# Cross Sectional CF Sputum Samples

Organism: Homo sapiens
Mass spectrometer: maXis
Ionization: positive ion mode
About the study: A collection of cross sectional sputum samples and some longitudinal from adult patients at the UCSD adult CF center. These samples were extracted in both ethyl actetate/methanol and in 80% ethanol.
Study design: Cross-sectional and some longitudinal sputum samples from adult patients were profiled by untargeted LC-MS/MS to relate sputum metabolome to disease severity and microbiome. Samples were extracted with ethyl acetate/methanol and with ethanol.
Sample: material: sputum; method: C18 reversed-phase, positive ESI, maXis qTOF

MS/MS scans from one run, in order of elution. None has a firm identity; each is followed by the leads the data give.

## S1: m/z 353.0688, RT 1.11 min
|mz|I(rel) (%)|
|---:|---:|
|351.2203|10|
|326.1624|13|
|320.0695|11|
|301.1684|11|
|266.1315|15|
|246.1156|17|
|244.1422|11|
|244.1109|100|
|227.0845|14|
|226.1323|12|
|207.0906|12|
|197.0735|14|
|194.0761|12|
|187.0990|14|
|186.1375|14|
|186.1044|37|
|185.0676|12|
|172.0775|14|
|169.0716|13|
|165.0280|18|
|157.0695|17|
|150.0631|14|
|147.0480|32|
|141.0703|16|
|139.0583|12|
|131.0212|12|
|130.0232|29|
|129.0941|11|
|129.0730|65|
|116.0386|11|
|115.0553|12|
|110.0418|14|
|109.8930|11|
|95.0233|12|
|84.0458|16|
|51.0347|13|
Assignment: By mass alone: 141.0703 C11H9+, 115.0553 C9H7+. Formula: undetermined. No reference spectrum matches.

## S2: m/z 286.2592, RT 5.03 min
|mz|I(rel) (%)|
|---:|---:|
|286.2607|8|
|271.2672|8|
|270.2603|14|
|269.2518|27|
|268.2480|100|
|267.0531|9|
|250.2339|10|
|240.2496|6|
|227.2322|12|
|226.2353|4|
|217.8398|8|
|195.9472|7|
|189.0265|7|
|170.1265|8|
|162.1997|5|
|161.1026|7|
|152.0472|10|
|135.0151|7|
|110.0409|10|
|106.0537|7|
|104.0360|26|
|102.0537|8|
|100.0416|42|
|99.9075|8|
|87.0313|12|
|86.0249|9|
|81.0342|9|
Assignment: Neutral losses: H2O to 268.2480. By mass alone: 81.0342 C5H5O+. Formula: undetermined. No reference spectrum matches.

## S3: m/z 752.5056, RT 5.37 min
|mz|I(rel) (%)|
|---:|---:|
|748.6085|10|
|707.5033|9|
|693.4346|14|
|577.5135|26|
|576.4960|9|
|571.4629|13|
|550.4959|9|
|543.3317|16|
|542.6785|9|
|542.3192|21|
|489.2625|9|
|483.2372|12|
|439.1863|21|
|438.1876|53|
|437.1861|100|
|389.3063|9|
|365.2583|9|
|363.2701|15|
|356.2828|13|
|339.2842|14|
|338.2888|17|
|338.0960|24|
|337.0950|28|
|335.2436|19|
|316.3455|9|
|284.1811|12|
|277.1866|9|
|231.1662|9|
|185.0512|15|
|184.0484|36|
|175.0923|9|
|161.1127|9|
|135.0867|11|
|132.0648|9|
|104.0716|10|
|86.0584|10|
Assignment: Neutral losses: C3H9N to 693.4346. By mass alone: 132.0648 C5H10NO3+, 104.0716 C4H10NO2+. Formula: undetermined. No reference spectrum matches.

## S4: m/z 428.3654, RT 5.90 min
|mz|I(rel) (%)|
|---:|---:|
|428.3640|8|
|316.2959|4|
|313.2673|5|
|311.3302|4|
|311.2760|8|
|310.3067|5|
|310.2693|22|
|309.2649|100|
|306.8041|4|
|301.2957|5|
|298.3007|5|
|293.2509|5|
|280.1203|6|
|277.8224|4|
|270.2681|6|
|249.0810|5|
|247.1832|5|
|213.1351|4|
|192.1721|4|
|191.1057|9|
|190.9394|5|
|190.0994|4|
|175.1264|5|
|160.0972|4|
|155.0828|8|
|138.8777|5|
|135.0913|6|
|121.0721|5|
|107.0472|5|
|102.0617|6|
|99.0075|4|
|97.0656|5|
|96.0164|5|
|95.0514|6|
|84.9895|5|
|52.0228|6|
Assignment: By mass alone: 135.0913 C8H11N2+, 97.0656 C6H9O+. Formula: undetermined. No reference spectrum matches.

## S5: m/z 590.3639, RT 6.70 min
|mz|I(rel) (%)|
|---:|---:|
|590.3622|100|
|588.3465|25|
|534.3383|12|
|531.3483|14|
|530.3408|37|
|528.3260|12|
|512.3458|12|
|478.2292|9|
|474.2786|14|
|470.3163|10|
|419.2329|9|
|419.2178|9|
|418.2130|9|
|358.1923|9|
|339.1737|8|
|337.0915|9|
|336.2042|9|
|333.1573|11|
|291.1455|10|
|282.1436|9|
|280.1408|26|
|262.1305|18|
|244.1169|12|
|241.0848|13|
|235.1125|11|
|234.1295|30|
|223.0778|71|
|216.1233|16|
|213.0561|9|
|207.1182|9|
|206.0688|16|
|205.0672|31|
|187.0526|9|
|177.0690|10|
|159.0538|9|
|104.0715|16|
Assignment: Neutral losses: C2H4O2 to 530.3408. By mass alone: 104.0715 C4H10NO2+. Formula: undetermined. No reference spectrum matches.

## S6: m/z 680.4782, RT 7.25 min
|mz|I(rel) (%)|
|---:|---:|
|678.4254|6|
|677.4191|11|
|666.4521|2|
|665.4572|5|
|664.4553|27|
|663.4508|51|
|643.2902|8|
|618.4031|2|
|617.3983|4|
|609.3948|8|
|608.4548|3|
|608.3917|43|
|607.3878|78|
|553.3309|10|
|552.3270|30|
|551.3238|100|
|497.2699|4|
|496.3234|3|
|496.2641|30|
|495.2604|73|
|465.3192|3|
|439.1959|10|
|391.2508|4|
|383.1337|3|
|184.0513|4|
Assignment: Best ion formula, uncertain: C42H67NO4P+. This scan alone may not settle the call.
